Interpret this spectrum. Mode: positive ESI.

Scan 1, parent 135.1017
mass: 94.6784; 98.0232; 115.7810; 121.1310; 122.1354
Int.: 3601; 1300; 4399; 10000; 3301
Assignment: Tentative composition C6H15O3+. Much of the strong signal is not assigned to this ion. Retention 7.6 min.

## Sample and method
Organisms in the study include: Acropora, Porites
Acquired on: maXis
Preparation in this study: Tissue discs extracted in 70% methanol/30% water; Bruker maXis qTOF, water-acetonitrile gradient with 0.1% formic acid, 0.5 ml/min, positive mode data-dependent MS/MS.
Study design: Coral holobionts on remote reef islands were sampled along transects across the interface with competing algae or other corals. Samples A to E run from coral, through the interaction zone, into the competitor. The study tests how self versus non-self interactions change the coral metabolome.
Setting: Vostok island
Transect sample: A
Extract: 70% methanol
Material: coral or algae tissue disc
Method: maXis qTOF positive mode
Data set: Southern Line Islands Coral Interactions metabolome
